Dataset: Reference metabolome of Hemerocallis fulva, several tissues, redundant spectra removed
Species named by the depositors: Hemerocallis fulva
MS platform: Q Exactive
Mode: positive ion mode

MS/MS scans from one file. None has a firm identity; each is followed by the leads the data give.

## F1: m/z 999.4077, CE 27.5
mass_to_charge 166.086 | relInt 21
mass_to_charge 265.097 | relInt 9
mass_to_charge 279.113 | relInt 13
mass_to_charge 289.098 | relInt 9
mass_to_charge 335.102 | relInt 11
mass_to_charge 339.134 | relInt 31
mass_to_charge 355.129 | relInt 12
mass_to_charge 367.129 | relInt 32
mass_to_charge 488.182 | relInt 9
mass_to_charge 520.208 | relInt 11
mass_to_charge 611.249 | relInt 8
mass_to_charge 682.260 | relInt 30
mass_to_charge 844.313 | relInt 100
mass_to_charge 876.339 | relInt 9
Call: Small ions: 166.086 C9H12NO2+.

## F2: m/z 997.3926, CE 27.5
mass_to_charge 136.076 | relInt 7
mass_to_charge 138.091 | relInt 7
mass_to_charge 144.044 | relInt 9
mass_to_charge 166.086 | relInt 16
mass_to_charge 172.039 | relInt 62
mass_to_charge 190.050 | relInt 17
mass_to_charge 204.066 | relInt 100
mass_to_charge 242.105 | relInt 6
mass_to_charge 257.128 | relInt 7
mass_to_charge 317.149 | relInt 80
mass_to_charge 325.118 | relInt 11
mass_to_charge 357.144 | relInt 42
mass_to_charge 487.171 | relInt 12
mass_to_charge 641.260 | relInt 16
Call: Small ions: 166.086 C9H12NO2+, 138.091 C8H12NO+, 136.076 C8H10NO+.

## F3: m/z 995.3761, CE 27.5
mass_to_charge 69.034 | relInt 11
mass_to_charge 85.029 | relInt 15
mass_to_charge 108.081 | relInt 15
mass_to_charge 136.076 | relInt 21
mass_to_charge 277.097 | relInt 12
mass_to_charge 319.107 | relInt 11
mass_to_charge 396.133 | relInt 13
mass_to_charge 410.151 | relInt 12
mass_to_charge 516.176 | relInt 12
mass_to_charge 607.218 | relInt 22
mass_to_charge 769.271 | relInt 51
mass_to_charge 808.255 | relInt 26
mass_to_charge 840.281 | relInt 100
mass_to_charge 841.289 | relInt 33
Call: Small ions: 136.076 C8H10NO+, 108.081 C7H10N+. Possible markers: 136.076 (tyrosine immonium).

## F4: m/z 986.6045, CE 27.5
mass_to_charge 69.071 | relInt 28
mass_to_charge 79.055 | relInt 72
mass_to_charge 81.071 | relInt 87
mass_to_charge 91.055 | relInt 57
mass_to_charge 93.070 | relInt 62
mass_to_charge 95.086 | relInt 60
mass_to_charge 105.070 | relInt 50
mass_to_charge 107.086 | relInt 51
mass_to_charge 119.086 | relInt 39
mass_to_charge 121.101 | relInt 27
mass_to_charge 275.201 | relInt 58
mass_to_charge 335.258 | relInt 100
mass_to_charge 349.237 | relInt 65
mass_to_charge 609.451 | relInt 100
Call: Small ions: 107.086 C8H11+, 95.086 C7H11+, 93.070 C7H9+.

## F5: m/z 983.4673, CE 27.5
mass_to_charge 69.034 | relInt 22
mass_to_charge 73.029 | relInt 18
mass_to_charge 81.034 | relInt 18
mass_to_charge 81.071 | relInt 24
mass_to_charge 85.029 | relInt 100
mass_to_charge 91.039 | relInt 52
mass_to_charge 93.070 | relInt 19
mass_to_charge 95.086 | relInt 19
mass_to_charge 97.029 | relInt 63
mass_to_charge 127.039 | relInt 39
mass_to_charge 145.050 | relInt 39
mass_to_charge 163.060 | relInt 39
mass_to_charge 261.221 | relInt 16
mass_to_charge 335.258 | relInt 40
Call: Small ions: 163.060 C6H11O5+, 97.029 C5H5O2+, 91.039 C3H7O3+. Possible markers: 163.060 (hexose oxonium).

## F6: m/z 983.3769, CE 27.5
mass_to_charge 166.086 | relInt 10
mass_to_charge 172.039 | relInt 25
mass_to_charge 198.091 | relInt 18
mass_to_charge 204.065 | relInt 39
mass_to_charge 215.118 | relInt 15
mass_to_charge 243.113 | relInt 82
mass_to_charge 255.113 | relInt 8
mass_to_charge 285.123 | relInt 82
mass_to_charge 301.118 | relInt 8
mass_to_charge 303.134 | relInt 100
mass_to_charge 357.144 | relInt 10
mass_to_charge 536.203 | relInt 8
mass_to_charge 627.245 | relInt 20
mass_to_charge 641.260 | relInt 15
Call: No annotation.

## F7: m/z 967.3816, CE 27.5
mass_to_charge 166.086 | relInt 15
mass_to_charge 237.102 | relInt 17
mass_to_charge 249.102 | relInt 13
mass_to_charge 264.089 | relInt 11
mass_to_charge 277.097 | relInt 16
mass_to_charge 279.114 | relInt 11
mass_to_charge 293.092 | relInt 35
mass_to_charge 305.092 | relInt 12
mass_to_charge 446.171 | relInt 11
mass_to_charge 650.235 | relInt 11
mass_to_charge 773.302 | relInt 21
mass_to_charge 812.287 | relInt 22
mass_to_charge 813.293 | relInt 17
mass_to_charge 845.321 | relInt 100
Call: Small ions: 166.086 C9H12NO2+.

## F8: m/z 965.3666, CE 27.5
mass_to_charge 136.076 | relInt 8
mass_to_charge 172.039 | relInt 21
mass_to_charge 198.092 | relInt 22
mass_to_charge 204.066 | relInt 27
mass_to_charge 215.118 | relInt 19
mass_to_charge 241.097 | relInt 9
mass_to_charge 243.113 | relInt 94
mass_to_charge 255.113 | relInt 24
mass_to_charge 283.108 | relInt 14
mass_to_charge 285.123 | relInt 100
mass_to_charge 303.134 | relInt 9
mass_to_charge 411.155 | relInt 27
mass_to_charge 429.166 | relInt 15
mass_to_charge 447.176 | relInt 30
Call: Small ions: 136.076 C8H10NO+.

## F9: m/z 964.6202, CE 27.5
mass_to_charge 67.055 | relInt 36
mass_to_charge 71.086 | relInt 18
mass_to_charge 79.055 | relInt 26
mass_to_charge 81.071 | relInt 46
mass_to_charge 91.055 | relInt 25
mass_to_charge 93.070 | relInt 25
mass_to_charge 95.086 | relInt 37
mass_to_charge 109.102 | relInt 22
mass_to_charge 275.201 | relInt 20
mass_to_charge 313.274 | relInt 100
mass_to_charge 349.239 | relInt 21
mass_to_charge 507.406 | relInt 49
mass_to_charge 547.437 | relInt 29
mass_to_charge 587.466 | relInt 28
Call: Small ions: 109.102 C8H13+, 95.086 C7H11+, 93.070 C7H9+.

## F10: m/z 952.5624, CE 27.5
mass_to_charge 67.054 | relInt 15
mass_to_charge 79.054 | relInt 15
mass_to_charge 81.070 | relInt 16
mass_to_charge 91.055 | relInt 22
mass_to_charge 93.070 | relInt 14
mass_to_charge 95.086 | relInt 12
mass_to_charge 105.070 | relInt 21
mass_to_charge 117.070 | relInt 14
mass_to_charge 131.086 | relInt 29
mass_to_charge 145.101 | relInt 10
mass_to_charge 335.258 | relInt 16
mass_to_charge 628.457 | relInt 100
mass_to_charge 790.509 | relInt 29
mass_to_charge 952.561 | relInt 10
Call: Precursor loses C6H10O5 to 790.509, C12H20O10 to 628.457. Best ion formula, uncertain: C50H82NO16+.

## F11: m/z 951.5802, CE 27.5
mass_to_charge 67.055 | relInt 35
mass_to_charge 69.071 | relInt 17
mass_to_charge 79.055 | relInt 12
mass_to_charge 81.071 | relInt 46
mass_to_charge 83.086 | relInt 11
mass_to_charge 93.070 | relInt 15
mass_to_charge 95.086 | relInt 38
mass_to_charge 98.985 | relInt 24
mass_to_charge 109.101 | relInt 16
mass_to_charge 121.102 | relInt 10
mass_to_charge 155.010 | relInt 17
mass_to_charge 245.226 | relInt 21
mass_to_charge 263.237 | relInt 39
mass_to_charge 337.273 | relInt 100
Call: Small ions: 121.102 C9H13+, 109.101 C8H13+, 95.086 C7H11+.

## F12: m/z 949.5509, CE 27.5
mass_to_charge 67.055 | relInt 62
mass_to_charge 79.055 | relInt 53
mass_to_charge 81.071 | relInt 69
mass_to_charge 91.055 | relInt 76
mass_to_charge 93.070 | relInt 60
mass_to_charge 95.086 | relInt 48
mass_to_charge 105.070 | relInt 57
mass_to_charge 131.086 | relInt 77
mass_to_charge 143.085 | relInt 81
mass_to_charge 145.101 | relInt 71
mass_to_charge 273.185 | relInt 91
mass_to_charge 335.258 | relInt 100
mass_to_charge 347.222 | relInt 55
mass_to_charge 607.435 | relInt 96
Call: Small ions: 143.085 C11H11+, 131.086 C10H11+, 91.055 C7H7+. Possible markers: 91.055 (benzyl or tropylium).

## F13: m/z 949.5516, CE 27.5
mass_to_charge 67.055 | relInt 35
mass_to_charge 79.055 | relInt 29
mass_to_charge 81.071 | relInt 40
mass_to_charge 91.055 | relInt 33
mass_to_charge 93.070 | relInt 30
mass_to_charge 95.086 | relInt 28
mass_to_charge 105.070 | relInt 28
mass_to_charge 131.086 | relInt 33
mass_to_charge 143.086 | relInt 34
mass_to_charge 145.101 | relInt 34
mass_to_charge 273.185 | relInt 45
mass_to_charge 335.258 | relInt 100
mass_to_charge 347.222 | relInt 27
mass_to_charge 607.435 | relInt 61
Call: Small ions: 145.101 C11H13+, 143.086 C11H11+, 91.055 C7H7+. Possible markers: 91.055 (benzyl or tropylium).

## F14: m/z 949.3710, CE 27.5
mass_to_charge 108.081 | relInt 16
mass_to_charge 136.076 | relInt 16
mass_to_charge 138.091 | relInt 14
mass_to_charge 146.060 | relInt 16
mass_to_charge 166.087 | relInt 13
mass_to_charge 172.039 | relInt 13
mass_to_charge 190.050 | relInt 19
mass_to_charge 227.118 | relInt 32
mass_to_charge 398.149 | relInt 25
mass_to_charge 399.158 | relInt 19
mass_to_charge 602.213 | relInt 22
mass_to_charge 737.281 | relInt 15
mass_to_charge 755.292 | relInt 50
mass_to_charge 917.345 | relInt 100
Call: Precursor loses CH4O to 917.345. Small ions: 138.091 C8H12NO+, 136.076 C8H10NO+, 108.081 C7H10N+. Possible markers: 136.076 (tyrosine immonium).

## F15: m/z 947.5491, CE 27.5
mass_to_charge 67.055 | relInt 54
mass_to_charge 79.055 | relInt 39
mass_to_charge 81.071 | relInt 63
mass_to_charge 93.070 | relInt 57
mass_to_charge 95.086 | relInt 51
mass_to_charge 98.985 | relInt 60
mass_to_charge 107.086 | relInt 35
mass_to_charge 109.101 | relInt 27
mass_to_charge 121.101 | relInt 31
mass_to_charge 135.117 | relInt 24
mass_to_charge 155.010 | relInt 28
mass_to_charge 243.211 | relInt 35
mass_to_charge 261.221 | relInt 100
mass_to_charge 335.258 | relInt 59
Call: Small ions: 107.086 C8H11+, 95.086 C7H11+, 93.070 C7H9+.

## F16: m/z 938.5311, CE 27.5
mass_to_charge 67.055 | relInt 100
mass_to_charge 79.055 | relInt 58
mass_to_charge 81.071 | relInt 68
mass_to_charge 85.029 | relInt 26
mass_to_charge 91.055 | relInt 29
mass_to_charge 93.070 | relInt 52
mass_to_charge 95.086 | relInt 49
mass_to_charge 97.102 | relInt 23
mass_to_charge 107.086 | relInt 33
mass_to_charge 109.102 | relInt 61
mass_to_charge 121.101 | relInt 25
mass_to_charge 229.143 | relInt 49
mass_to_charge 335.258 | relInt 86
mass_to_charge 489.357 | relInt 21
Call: Small ions: 109.102 C8H13+, 95.086 C7H11+, 93.070 C7H9+.

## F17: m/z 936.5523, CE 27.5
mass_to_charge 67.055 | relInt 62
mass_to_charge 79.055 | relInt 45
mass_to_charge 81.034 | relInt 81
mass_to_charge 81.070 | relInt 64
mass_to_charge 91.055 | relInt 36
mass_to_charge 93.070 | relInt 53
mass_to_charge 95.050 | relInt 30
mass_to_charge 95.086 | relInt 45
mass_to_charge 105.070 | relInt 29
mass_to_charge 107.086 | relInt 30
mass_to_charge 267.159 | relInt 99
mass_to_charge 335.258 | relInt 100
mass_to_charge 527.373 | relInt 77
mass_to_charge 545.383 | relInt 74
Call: Small ions: 95.086 C7H11+, 93.070 C7H9+, 91.055 C7H7+. Possible markers: 91.055 (benzyl or tropylium).

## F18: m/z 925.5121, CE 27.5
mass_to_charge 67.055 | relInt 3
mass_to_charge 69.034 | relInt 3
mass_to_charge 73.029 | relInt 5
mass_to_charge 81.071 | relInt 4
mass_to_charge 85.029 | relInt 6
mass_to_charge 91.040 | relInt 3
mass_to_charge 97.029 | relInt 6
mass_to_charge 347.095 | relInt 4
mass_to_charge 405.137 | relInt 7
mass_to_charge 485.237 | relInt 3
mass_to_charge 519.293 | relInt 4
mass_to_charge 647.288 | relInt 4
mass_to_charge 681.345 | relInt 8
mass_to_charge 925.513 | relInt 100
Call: Best ion formula, uncertain: C46H78NaO17+.

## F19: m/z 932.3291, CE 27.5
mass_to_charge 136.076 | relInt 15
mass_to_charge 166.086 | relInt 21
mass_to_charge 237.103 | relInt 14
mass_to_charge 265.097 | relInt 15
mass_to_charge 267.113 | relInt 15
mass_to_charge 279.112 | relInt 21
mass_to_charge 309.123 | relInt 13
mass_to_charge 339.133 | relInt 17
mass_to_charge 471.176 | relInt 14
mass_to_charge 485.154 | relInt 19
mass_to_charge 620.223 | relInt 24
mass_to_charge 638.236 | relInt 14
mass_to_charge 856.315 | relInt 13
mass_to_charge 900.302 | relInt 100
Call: Precursor loses CH4O to 900.302. Small ions: 166.086 C9H12NO2+, 136.076 C8H10NO+.

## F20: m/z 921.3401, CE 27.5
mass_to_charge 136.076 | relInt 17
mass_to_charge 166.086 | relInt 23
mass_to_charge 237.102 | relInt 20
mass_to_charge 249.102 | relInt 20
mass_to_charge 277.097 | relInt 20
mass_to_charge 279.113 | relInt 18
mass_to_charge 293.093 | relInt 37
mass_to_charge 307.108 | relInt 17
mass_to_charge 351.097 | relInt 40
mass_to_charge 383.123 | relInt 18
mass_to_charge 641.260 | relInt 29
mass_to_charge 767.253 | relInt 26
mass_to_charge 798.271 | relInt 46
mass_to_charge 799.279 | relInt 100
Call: Small ions: 166.086 C9H12NO2+, 136.076 C8H10NO+. Possible markers: 136.076 (tyrosine immonium).

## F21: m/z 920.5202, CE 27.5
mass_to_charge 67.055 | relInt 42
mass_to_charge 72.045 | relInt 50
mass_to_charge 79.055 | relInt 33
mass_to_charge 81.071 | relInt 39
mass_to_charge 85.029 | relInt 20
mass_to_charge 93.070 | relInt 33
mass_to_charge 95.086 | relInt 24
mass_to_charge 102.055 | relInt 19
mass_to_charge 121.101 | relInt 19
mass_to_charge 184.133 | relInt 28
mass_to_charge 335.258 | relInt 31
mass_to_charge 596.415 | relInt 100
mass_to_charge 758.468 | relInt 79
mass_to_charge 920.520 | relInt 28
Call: Precursor loses C6H10O5 to 758.468, C12H20O10 to 596.415. Ion C45H78NO18+, likely [M+H]+ of C45H77NO18; structure open.

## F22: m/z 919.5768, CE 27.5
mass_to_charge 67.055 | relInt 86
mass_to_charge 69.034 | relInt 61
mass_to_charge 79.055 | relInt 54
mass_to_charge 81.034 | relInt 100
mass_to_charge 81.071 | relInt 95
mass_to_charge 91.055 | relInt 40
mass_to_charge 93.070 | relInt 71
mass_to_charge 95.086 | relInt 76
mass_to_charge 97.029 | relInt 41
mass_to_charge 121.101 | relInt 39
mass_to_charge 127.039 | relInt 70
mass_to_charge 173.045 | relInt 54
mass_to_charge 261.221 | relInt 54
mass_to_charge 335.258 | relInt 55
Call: Small ions: 127.039 C6H7O3+, 95.086 C7H11+, 93.070 C7H9+.

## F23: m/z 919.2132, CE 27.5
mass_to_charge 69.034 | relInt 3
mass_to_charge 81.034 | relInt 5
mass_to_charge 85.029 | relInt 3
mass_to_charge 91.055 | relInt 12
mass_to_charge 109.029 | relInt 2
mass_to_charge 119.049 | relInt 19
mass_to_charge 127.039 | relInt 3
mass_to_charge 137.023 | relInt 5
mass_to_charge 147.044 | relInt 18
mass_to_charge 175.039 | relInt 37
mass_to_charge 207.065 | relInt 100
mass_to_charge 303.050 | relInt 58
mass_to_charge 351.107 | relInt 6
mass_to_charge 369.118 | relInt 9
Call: Best ion formula, uncertain: C41H43O24+.

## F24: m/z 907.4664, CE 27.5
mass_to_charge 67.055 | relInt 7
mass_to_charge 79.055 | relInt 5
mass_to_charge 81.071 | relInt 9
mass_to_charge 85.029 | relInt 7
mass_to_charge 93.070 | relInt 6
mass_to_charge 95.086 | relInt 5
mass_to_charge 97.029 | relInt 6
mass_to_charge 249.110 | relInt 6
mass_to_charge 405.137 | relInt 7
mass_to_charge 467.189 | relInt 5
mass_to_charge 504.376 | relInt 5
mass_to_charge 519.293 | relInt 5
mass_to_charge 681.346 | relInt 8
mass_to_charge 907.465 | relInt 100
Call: Ion C45H72NaO17+, likely [M+Na]+ of C45H72O17; structure open.

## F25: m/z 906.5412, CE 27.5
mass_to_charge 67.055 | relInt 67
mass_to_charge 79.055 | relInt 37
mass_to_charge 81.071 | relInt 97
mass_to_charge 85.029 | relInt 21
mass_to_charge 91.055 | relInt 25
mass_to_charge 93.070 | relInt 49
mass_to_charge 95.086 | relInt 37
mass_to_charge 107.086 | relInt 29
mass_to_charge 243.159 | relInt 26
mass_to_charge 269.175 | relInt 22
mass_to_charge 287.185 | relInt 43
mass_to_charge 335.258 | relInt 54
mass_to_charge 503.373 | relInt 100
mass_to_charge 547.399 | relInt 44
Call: Small ions: 107.086 C8H11+, 95.086 C7H11+, 93.070 C7H9+.

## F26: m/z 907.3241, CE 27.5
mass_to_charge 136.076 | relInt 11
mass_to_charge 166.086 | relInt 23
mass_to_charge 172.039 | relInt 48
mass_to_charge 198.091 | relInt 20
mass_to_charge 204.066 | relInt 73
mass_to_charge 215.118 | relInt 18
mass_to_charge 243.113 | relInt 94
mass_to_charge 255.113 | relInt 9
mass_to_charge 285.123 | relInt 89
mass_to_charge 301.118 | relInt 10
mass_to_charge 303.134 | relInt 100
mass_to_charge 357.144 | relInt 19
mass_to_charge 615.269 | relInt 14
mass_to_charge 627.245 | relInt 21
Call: Small ions: 136.076 C8H10NO+.

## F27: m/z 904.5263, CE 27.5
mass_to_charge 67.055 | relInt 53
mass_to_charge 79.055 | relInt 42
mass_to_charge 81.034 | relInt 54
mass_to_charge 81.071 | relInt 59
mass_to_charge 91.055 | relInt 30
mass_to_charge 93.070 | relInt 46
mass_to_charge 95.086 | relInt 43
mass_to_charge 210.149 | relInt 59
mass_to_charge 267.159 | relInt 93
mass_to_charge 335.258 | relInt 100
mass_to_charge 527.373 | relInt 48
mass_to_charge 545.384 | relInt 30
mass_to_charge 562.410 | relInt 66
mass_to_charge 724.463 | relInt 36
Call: Precursor loses C6H12O6 to 724.463. Best ion formula, uncertain: C45H78NO17+.

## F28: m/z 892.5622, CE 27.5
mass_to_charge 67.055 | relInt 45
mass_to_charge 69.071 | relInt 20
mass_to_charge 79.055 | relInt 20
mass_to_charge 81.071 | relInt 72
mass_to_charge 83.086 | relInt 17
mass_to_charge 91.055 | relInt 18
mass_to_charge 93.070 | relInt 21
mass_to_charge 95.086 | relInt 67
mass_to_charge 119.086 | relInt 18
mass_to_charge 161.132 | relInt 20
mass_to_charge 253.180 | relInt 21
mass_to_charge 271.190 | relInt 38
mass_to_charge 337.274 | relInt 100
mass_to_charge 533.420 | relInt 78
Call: Small ions: 161.132 C12H17+, 95.086 C7H11+, 93.070 C7H9+.

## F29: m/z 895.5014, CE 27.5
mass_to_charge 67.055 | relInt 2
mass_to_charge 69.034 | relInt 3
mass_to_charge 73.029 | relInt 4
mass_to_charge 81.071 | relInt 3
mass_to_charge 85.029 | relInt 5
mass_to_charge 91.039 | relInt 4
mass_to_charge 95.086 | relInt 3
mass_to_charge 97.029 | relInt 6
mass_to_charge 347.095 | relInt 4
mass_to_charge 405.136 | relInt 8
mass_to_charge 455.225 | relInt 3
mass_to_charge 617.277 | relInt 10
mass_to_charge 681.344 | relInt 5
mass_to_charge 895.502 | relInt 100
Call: Small ions: 97.029 C5H5O2+, 91.039 C3H7O3+, 85.029 C4H5O2+.
